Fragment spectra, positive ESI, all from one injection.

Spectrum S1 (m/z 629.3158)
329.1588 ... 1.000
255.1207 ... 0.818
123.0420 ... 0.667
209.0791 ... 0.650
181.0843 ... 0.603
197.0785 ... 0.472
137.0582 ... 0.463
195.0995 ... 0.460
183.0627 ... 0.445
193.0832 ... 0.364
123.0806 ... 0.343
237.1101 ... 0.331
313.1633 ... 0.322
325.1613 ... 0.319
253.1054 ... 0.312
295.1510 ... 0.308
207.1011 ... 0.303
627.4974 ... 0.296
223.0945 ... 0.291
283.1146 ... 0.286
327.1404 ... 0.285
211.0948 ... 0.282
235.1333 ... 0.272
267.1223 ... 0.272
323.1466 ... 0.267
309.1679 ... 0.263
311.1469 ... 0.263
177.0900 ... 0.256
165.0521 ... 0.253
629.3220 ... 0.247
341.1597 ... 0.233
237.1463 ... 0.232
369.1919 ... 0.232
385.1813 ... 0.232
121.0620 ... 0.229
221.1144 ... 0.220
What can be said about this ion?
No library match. Candidate ion formulas, none certain: C29H50NaO13+ (96% of fragment height). tR 9.8 min.

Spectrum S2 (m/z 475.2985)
251.0470 ... 1.000 (C12H12O4P+)
307.1104 ... 0.886 (C16H20O4P+ (loss of C12H24))
363.1727 ... 0.661 (C20H28O4P+ (loss of C8H16))
364.1764 ... 0.183
308.1134 ... 0.141
252.0514 ... 0.106
123.0418 ... 0.080
419.2389 ... 0.061
197.0797 ... 0.048
137.0576 ... 0.046
255.1174 ... 0.045
97.0672 ... 0.034
475.3042 ... 0.034
365.1814 ... 0.031
271.1182 ... 0.029
181.0830 ... 0.029
211.0976 ... 0.028
147.1185 ... 0.028
123.0815 ... 0.027
115.0747 ... 0.026
195.0999 ... 0.026
121.0627 ... 0.024
179.1077 ... 0.024
249.1092 ... 0.023
179.0668 ... 0.023
121.1008 ... 0.023
325.1207 ... 0.022
473.3576 ... 0.022
95.0502 ... 0.022
309.1194 ... 0.022
420.2404 ... 0.022
99.0434 ... 0.022
175.0178 ... 0.022
209.0782 ... 0.022
193.0827 ... 0.021
165.0538 ... 0.021
What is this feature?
Ion C28H44O4P+, likely [M+H]+ of C28H43O4P; structure open. Class: Organic phosphoric acids and derivatives. Estimated probability 0.87. tR 8.4 min.
Ranked candidates for C28H43O4P [M+H]+: bis(2,4-ditert-butylphenyl) hydrogen phosphate, CC(C)(C)c1ccc(OP(=O)(O)Oc2ccc(C(C)(C)C)cc2C(C)(C)C)c(C(C)(C)C)c1 30%; bis(2,6-ditert-butylphenyl) hydrogen phosphate, CC(C)(C)c1cccc(C(C)(C)C)c1OP(=O)(O)Oc1c(C(C)(C)C)cccc1C(C)(C)C 7%; CC(C)(C)CC(C)(C)c1ccc(OP(=O)(O)Oc2ccc(C(C)(C)CC(C)(C)C)cc2)cc1 4%; bis(3,5-ditert-butylphenyl) hydrogen phosphate, CC(C)(C)c1cc(OP(=O)(O)Oc2cc(C(C)(C)C)cc(C(C)(C)C)c2)cc(C(C)(C)C)c1 3%; other 56%

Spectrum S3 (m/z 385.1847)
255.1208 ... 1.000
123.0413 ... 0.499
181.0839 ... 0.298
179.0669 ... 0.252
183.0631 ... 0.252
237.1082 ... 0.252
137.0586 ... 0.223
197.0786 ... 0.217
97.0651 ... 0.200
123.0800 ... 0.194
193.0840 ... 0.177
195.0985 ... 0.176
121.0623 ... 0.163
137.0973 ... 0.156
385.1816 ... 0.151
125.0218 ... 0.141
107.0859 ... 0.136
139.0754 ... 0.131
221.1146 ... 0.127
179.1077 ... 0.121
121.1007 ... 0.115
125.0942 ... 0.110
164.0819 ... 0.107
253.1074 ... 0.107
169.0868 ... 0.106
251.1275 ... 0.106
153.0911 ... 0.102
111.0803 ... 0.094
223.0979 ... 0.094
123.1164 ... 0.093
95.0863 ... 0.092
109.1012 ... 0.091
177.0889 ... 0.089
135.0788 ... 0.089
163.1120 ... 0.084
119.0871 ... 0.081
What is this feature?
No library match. No confident formula. Fragments with one fitting formula: 169.0868 C9H13O3+, 163.1120 C11H15O+, 123.1164 C9H15+, 121.1007 C9H13+, 109.1012 C8H13+, 107.0859 C8H11+, 97.0651 C6H9O+, 95.0863 C7H11+. tR 9.9 min.

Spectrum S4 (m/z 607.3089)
180.1014 ... 1.000 (C10H14NO2+)
464.2166 ... 0.818 (C26H30N3O5+ (loss of C7H13NO2))
465.2246 ... 0.753 (C26H31N3O5+•)
305.1485 ... 0.555 (C16H21N2O4+)
301.1530 ... 0.432 (C14H23NO6+•)
589.2994 ... 0.333 (C33H41N4O6+ (loss of H2O))
166.0863 ... 0.323 (C9H12NO2+)
287.1380 ... 0.316 (C16H19N2O3+)
299.1360 ... 0.304 (C12H19N4O5+)
197.0774 ... 0.269
348.2078 ... 0.257 (C22H26N3O+)
590.3029 ... 0.255
137.0565 ... 0.241
466.2320 ... 0.229 (C26H32N3O5+ (loss of C7H11NO2))
123.0416 ... 0.184
181.0812 ... 0.159
346.1886 ... 0.153 (C19H26N2O4+•)
421.2312 ... 0.139
302.1606 ... 0.130 (C14H24NO6+)
179.0675 ... 0.125
123.0795 ... 0.124
392.1980 ... 0.115 (C23H26N3O3+)
137.0953 ... 0.114
571.2847 ... 0.112
273.1584 ... 0.108
144.0764 ... 0.107 (C5H10N3O2+)
303.1671 ... 0.103 (C12H23N4O5+)
406.2105 ... 0.101 (C21H30N2O6+•)
605.3135 ... 0.101
295.1468 ... 0.098
333.1802 ... 0.096 (C18H25N2O4+)
311.1472 ... 0.093
323.1436 ... 0.091 (C24H19O+)
349.2216 ... 0.090 (C17H33O7+)
237.1078 ... 0.088
293.1763 ... 0.087
Best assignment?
Ion C33H43N4O7+, likely [M+H]+ of C33H42N4O7; structure open. Class: Tetrapyrroles and derivatives. Estimated probability 0.89. tR 5.2 min.

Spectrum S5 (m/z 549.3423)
300.1825 ... 1.000 (C18H24N2O2+•)
299.1743 ... 0.486 (C18H23N2O2+)
549.3401 ... 0.416 (precursor)
261.1089 ... 0.225
123.0423 ... 0.198
301.1903 ... 0.191 (C18H25N2O2+)
426.2713 ... 0.166
425.2656 ... 0.162 (C25H35N3O3+•)
197.0773 ... 0.162
137.0563 ... 0.161
424.2614 ... 0.151
267.1200 ... 0.117
547.3484 ... 0.114
209.0793 ... 0.110
309.1711 ... 0.106 (C18H21N4O+)
237.1099 ... 0.104
547.3303 ... 0.103
195.0998 ... 0.103
302.1899 ... 0.092
341.1570 ... 0.088
211.0921 ... 0.087
295.1482 ... 0.086
311.1429 ... 0.085
547.2772 ... 0.079
262.1171 ... 0.078
323.1516 ... 0.074 (C18H19N4O2+)
181.0866 ... 0.072
309.1294 ... 0.072
189.0406 ... 0.066 (C8H5N4O2+)
193.0829 ... 0.065
255.1208 ... 0.064
279.1178 ... 0.059 (C22H15+)
151.0735 ... 0.058
253.1364 ... 0.057
307.1189 ... 0.056 (C17H15N4O2+)
157.0129 ... 0.055
What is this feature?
Ion C32H45N4O4+, likely [M+H]+ of C32H44N4O4; structure open. A better scan would help confirm this. Estimated probability 0.84. tR 5.1 min.

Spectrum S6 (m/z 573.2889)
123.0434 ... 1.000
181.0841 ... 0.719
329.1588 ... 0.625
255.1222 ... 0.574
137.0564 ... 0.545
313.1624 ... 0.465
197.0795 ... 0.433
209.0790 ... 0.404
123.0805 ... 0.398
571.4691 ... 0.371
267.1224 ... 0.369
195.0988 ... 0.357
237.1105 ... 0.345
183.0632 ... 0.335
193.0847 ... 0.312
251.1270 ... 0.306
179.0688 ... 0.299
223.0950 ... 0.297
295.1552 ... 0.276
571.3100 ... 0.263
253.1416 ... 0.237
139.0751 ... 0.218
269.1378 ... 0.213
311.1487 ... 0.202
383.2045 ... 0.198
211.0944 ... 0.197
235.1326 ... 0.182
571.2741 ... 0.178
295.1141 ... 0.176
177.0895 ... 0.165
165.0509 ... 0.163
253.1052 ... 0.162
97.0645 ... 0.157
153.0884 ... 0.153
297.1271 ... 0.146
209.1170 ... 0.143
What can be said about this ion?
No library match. Candidate ion formulas, none certain: C26H46NaO12+ (86% of fragment height). tR 9.5 min.

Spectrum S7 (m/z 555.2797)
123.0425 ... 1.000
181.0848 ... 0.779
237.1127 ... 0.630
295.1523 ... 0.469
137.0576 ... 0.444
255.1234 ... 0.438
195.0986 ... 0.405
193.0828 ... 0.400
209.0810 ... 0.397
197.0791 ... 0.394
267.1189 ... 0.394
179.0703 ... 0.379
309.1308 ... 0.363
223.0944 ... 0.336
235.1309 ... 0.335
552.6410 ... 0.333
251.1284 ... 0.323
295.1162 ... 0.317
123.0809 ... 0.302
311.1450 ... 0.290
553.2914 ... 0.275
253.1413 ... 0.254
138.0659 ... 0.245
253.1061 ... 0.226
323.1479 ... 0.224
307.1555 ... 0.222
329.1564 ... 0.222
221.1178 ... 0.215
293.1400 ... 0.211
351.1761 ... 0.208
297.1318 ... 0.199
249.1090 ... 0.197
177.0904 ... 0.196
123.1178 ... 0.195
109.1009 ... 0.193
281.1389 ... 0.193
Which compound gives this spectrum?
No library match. No confident formula. Fragments with one fitting formula: 138.0659 C6H8N3O+, 123.1178 C9H15+, 109.1009 C8H13+. tR 9.3 min.

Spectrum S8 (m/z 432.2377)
119.0856 ... 1.000 (C9H11+)
135.0812 ... 0.901 (C9H11O+)
107.0844 ... 0.353
123.0807 ... 0.157
99.0442 ... 0.128 (C5H7O2+)
120.0880 ... 0.123
105.0692 ... 0.119 (C8H9+)
97.0654 ... 0.118 (C6H9O+)
169.0898 ... 0.109
113.0610 ... 0.101
181.0849 ... 0.090
91.0541 ... 0.087 (C7H7+)
136.0823 ... 0.083
175.0254 ... 0.083
139.0055 ... 0.082
123.0419 ... 0.082
129.0556 ... 0.075 (C6H9O3+)
189.0481 ... 0.071
111.0439 ... 0.068 (C6H7O2+)
145.1026 ... 0.065
133.1031 ... 0.055
137.0961 ... 0.055 (C9H13O+)
283.1096 ... 0.054
207.1019 ... 0.053 (C12H15O3+)
149.0959 ... 0.052 (C10H13O+)
193.0857 ... 0.051
371.2167 ... 0.049
163.1167 ... 0.047
193.0363 ... 0.047
179.1096 ... 0.046
197.1342 ... 0.045
223.0910 ... 0.045
137.0574 ... 0.044
198.1353 ... 0.043
195.1108 ... 0.042
212.0960 ... 0.042
Which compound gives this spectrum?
Best ion formula, uncertain: C24H34NO6+. Estimated probability 0.84. tR 6.3 min.

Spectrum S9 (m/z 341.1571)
105.0344 ... 1.000 (C7H5O+)
163.0756 ... 0.662 (C10H11O2+ (loss of C5H15NaO5))
209.0793 ... 0.250
123.0801 ... 0.223
123.0423 ... 0.130
339.1373 ... 0.098
183.0630 ... 0.081
153.0916 ... 0.080 (C9H13O2+ (loss of C6H13NaO5))
113.0594 ... 0.071 (C6H9O2+)
223.0965 ... 0.069 (C12H15O4+ (loss of C3H11NaO3))
93.0703 ... 0.068 (C7H9+)
121.1035 ... 0.066
159.1181 ... 0.061
181.0873 ... 0.059
139.0068 ... 0.057
193.0830 ... 0.055
109.1011 ... 0.054 (C8H13+)
109.0651 ... 0.052 (C7H9O+)
217.0427 ... 0.050
135.1184 ... 0.049
133.1033 ... 0.049
341.1525 ... 0.048
189.1292 ... 0.046
157.0172 ... 0.045
265.1001 ... 0.044
184.0668 ... 0.043
161.0945 ... 0.042 (C9H14NaO+ (loss of C6H12O6))
149.0632 ... 0.041
99.0439 ... 0.040 (C5H7O2+)
106.0371 ... 0.040
225.0722 ... 0.040
137.1014 ... 0.038
144.0937 ... 0.038
149.1318 ... 0.038
105.0682 ... 0.037
164.0779 ... 0.037
Which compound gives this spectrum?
Best ion formula, uncertain: C15H26NaO7+. This spectrum alone may not be enough to confirm it. Estimated probability 0.69. tR 7.2 min.

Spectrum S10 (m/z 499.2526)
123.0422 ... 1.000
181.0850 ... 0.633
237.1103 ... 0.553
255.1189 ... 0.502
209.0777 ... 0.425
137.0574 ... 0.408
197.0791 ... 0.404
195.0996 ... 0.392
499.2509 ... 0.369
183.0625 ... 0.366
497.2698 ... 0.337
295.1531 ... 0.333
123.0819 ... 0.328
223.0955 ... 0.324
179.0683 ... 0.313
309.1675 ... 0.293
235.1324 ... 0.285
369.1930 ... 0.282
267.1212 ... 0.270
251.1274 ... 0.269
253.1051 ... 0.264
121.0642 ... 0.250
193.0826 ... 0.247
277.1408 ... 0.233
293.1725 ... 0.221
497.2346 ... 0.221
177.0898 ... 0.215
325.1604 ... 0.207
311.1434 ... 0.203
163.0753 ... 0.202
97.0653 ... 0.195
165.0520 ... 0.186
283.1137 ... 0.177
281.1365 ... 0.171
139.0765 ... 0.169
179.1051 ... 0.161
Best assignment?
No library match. No confident formula. Fragments with one fitting formula: 97.0653 C6H9O+. tR 9.9 min.

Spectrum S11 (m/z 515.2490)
123.0434 ... 1.000
181.0844 ... 0.885
197.0791 ... 0.877
237.1093 ... 0.843
255.1214 ... 0.637
209.0793 ... 0.635
137.0580 ... 0.610
193.0843 ... 0.576
195.0997 ... 0.552
295.1510 ... 0.433
183.0642 ... 0.429
267.1221 ... 0.414
253.1407 ... 0.400
123.0802 ... 0.367
283.2632 ... 0.346
235.1297 ... 0.344
256.2639 ... 0.344
515.2452 ... 0.341 (precursor)
179.0687 ... 0.334
139.0744 ... 0.326 (C6H9N3O+•)
513.2679 ... 0.318
137.0951 ... 0.312 (C7H11N3+•)
211.0962 ... 0.281 (C11H15O4+)
325.1629 ... 0.280 (C13H21N6O4+ (loss of C8H14O5))
271.1174 ... 0.277 (C13H19O6+)
329.1590 ... 0.274
221.1166 ... 0.263 (C13H17O3+)
97.0636 ... 0.248
165.0542 ... 0.248 (C9H9O3+)
323.1830 ... 0.248
265.1064 ... 0.247 (C14H17O5+)
239.1275 ... 0.238 (C13H19O4+)
269.1375 ... 0.236
121.0651 ... 0.229
251.1249 ... 0.229
253.1049 ... 0.227 (C9H13N6O3+)
Annotation?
Best ion formula, uncertain: C21H35N6O9+. This spectrum alone may not be enough to confirm it. Estimated probability 0.55. tR 9.6 min.

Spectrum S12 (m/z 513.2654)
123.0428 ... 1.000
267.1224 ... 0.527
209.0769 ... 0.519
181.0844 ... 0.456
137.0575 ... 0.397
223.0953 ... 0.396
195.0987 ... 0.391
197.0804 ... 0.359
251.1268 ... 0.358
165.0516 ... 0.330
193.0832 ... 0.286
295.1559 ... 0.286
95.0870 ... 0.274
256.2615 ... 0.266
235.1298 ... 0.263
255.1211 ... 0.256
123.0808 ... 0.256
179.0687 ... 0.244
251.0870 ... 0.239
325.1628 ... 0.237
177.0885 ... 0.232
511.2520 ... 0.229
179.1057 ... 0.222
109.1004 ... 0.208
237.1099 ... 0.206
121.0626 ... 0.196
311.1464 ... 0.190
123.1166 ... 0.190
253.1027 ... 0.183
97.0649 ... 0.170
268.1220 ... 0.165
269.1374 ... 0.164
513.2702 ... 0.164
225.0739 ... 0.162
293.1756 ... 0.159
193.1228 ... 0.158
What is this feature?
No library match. No confident formula. Fragments with one fitting formula: 123.1166 C9H15+, 109.1004 C8H13+, 97.0649 C6H9O+. tR 9.8 min.

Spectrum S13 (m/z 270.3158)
270.3156 ... 1.000 (precursor)
186.2221 ... 0.311 (C12H28N+ (loss of C6H12))
187.2267 ... 0.038
102.1281 ... 0.031 (C6H16N+ (loss of C12H24))
184.2040 ... 0.028
123.0805 ... 0.019
185.2082 ... 0.013
123.1183 ... 0.013
135.0797 ... 0.011
121.0999 ... 0.010
81.0713 ... 0.009
114.1288 ... 0.009
175.1130 ... 0.009
137.0987 ... 0.008
111.0826 ... 0.008
97.0668 ... 0.008
149.1314 ... 0.007
113.0628 ... 0.007
125.0944 ... 0.007
95.0863 ... 0.006
What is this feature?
Composition C18H40N+; not identified further. A better scan would help confirm this. Estimated probability 0.96. tR 6.7 min.

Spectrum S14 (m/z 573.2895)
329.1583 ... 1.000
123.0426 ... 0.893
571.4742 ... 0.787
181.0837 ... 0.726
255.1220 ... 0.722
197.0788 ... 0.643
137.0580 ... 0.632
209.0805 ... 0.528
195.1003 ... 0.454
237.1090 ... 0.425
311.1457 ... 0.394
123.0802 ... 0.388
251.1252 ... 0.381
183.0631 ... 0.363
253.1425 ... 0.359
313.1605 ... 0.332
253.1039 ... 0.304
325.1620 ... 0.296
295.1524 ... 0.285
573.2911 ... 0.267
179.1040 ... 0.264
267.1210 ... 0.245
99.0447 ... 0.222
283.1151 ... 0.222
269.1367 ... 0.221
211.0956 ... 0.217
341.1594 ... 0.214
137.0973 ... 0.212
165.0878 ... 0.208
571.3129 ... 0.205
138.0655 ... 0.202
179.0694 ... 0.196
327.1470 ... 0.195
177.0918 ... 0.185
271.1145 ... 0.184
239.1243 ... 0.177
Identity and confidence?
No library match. No confident formula. Fragments with one fitting formula: 138.0655 C6H8N3O+, 99.0447 C5H7O2+. tR 9.8 min.

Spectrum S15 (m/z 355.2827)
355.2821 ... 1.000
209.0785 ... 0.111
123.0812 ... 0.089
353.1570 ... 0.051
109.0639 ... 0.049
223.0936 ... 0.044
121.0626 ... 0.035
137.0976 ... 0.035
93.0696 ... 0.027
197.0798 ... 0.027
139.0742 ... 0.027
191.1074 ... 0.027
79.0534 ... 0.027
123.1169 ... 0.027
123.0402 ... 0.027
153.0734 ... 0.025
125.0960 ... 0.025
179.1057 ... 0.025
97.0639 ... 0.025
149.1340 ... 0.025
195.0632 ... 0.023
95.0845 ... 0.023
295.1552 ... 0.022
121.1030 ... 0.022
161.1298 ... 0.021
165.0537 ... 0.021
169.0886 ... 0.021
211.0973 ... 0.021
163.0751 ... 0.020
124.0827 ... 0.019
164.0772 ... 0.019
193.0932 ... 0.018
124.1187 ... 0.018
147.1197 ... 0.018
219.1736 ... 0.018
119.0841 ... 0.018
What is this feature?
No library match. No confident formula. Fragments with one fitting formula: 123.1169 C9H15+, 93.0696 C7H9+. tR 7.7 min.

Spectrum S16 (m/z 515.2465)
209.0789 ... 1.000
123.0425 ... 0.792
181.0830 ... 0.749
193.0826 ... 0.583
267.1205 ... 0.534
137.0580 ... 0.477
179.0674 ... 0.417
197.0771 ... 0.408
195.0988 ... 0.370
513.2603 ... 0.339
237.1096 ... 0.323
139.0753 ... 0.307 (C8H11O2+)
251.1264 ... 0.299
295.1520 ... 0.298
309.1698 ... 0.298
151.0738 ... 0.290
183.0620 ... 0.273
163.1113 ... 0.272 (C11H15O+)
223.0977 ... 0.265
253.1422 ... 0.264
179.1068 ... 0.254 (C11H15O2+)
123.0811 ... 0.249
153.0938 ... 0.245
169.0853 ... 0.245 (C9H13O3+)
113.0610 ... 0.242
283.1181 ... 0.236
111.0813 ... 0.232 (C7H11O+)
139.1113 ... 0.232 (C9H15O+)
177.0898 ... 0.231
253.1035 ... 0.227
255.1211 ... 0.219
325.1631 ... 0.219
157.0171 ... 0.217
138.0624 ... 0.215
107.0848 ... 0.205 (C8H11+)
195.0659 ... 0.196
What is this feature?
Best ion formula, uncertain: C21H35N6O9+. This spectrum alone may not be enough to confirm it. Estimated probability 0.76. tR 7.6 min.

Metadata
Source: Homo sapiens
Mass spectrometer: maXis
Method: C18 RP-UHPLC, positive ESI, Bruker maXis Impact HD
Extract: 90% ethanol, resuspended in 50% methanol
Material: feces (swab extract)
Study: feeding study
